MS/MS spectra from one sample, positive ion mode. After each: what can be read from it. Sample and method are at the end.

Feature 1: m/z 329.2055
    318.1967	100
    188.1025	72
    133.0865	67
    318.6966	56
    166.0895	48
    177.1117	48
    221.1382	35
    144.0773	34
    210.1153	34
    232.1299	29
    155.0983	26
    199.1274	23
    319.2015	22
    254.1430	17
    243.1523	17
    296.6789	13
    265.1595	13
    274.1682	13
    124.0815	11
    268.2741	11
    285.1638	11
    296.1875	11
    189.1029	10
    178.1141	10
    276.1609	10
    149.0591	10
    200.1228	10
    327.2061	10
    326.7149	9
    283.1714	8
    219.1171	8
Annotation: Best ion formula, uncertain: C16H29N2O5+. This scan alone may not settle the call. RT 179 s.

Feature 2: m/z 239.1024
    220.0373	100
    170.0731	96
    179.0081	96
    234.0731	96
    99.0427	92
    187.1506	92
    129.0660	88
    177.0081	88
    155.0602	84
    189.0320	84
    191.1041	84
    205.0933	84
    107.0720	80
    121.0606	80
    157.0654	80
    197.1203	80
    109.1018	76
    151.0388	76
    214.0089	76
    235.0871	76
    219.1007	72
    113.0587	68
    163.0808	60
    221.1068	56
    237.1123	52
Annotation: Best ion formula, uncertain: C11H15N2O4+. This scan alone may not settle the call. RT 163 s.

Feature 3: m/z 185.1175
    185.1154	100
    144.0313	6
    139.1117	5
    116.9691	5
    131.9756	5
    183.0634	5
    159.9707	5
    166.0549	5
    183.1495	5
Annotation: Best ion formula, uncertain: C10H17O3+. This scan alone may not settle the call. RT 184 s.

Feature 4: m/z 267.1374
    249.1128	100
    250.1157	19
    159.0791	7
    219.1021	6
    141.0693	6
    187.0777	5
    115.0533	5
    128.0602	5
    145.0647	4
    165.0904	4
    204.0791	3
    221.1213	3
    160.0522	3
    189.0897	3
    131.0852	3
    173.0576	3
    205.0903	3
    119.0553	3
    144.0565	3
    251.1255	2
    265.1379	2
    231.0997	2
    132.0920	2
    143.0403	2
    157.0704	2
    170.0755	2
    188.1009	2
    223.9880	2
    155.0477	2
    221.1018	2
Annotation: Reads as metal adduct ion. RT 161 s.

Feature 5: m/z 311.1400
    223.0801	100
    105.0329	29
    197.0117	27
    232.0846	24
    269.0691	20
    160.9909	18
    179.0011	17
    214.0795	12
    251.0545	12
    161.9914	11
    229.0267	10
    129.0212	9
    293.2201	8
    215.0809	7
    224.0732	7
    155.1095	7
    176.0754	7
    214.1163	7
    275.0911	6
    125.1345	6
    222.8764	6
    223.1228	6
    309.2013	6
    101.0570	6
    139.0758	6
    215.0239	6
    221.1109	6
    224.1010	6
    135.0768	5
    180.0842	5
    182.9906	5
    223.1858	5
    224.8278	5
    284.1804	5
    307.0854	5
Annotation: Best ion formula, uncertain: C18H19N2O3+. RT 232 s.

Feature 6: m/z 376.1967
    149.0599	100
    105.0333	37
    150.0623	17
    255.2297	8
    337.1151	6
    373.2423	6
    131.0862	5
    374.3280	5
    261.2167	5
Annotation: C17H30NO8+; most likely C17H26O8 as [M+NH4]+. No structure assigned. Likely class: Benzene and substituted derivatives. RT 325 s.
Peak assignments: 105.0333: C7H5O+; 131.0862: C10H11+; 149.0599: C9H9O2+
Possible structures for C17H26O8 [M+NH4]+ (probability): O=C(OCCOCCOCCOCCOCCOO)c1ccccc1 (in silico): 0.11; none of these: 0.89

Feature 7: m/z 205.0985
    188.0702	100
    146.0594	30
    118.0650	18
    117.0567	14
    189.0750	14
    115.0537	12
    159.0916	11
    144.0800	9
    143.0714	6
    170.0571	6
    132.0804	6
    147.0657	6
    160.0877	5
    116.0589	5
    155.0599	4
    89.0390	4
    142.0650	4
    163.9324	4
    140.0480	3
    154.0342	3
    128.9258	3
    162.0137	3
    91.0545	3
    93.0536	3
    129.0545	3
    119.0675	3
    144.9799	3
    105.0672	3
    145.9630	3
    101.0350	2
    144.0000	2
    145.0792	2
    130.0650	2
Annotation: Likely Tryptophan, NC(Cc1c[nH]c2ccccc12)C(=O)O (C11H12N2O2, [M+H]+). Likely class: Indoles and derivatives. RT 91 s.
Peak assignments: 89.0390: C7H5+ loss of C4H8N2O2; 115.0537: C9H7+ loss of C2H6N2O2; 118.0650: C8H8N+ (*c1c[nH]c2ccccc12); 132.0804: C9H10N+ (*Cc1c[nH]c2ccccc12); 144.0800: C10H10N+ loss of CH3NO2; 146.0594: C9H8NO+ loss of C2H5NO; 155.0599: C10H7N2+ loss of CH6O2; 159.0916: C10H11N2+ tryptophan immonium; 170.0571: C11H8NO+ loss of H2O + NH3; 188.0702: C11H10NO2+ loss of NH3
Possible structures for C11H12N2O2 [M+H]+ (probability): Tryptophan, NC(Cc1c[nH]c2ccccc12)C(=O)O: 0.81; none of these: 0.19

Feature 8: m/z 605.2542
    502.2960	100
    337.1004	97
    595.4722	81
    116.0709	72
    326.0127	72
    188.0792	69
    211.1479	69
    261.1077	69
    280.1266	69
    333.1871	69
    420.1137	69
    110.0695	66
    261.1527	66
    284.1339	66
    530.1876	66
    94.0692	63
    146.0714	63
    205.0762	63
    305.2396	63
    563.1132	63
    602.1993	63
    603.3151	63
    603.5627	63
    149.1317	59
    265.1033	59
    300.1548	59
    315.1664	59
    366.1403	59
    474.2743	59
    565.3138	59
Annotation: Best ion formula, uncertain: C29H42NaO12+. This ion alone may not settle the call. RT 163 s.

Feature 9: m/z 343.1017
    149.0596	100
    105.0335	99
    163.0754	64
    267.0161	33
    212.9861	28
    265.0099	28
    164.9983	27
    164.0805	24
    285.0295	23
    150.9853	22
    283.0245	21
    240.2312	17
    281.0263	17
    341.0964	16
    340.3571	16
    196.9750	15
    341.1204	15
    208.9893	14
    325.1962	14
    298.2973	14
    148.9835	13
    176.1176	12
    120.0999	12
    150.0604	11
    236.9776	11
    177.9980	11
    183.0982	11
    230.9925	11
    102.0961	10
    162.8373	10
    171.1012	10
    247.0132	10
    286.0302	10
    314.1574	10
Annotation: Best ion formula, uncertain: C15H19O9+. The call may need more than this one scan. RT 323 s.

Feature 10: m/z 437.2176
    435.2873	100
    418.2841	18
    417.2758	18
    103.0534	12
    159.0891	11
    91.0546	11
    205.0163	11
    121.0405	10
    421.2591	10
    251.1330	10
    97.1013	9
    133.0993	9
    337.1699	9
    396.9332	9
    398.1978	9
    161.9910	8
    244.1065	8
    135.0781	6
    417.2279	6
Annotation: Best ion formula, uncertain: C27H30N2NaO2+. This ion alone may not settle the call. RT 310 s.

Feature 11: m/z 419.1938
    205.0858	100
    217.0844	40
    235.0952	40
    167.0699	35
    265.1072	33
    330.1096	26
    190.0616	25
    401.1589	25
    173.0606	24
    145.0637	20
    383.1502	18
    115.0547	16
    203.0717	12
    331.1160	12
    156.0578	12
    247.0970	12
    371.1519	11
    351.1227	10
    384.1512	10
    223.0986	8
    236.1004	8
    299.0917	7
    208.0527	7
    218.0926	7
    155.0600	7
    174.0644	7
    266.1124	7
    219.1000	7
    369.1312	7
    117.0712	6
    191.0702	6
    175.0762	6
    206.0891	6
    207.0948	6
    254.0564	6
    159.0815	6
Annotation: Reads as metal adduct ion. RT 183 s.

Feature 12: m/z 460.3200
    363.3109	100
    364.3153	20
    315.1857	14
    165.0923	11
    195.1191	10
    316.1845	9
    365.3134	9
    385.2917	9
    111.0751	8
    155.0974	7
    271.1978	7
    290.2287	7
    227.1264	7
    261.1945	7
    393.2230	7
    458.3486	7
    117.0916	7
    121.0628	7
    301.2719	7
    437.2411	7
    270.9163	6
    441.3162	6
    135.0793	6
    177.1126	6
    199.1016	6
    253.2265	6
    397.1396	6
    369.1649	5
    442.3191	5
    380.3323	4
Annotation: Best ion formula, uncertain: C22H47NNaO7+. This ion alone may not settle the call. RT 385 s.
Peak assignments: 117.0916: C6H13O2+; 135.0793: C9H11O+; 177.1126: C8H17O4+; 290.2287: C15H32NO4+ loss of C7H15NaO3; 301.2719: C18H37O3+ loss of C4H10NNaO4; 363.3109: C20H43O5+ loss of C2H4NNaO2

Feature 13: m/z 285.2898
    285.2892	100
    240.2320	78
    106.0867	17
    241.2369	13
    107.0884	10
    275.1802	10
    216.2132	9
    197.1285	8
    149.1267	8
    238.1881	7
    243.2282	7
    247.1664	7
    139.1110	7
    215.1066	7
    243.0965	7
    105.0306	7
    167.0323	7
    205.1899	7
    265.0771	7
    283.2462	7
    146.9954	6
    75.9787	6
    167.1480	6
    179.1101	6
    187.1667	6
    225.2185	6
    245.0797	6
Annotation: Best ion formula, uncertain: C17H37N2O+. This scan alone may not settle the call. RT 278 s.
Peak assignments: 139.1110: C9H15O+ loss of C8H22N2; 225.2185: C15H29O+ loss of C2H8N2; 240.2320: C15H30NO+ loss of C2H7N; 285.2892: precursor
Possible structures for C17H36N2O [M+H]+ (probability): N-[2-(dimethylamino)ethyl]tridecanamide, CCCCCCCCCCCCC(=O)NCCN(C)C: 0.09; N-[3-(Dimethylamino)propyl]dodecanamide, CCCCCCCCCCCC(=O)NCCCN(C)C: 0.08; N-[3-(ethylamino)propyl]dodecanamide, CCCCCCCCCCCC(=O)NCCCNCC: 0.04; none of these: 0.79

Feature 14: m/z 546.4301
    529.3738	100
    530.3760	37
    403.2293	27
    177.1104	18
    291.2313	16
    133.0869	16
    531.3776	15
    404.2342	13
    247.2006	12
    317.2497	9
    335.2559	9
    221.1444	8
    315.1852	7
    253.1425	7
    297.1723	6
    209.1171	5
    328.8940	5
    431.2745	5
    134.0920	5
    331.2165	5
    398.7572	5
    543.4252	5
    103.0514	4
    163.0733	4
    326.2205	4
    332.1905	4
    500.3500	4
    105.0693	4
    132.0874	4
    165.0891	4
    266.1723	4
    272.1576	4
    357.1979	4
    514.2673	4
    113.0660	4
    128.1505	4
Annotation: Best ion formula, uncertain: C30H60NO7+. This scan alone may not settle the call. Much of the strong signal is not assigned to this ion. RT 387 s.

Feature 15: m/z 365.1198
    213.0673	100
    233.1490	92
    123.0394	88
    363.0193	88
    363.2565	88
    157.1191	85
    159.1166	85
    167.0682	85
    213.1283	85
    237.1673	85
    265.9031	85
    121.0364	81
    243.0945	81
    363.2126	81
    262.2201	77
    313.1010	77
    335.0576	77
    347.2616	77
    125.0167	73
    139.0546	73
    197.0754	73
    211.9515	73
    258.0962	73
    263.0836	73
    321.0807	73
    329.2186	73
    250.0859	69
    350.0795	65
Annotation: Best ion formula, uncertain: C16H22NaO8+. This ion alone may not settle the call. RT 282 s.

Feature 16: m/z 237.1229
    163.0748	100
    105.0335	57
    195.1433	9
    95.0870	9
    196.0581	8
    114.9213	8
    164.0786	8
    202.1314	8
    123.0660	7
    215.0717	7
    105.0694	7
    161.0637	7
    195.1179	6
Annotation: C12H17N2O3+; most likely C12H16N2O3 as [M+H]+. No structure assigned. RT 239 s.
Peak assignments: 105.0335: C7H5O+ loss of C5H12N2O2; 105.0694: C8H9+ loss of C4H8N2O3; 163.0748: C10H11O2+ loss of C2H6N2O

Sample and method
Organism or sample type: Homo sapiens
Instrument: maXis
Study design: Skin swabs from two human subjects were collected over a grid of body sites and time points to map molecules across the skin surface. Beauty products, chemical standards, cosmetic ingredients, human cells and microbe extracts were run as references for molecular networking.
Run details: material: skin swab
Title: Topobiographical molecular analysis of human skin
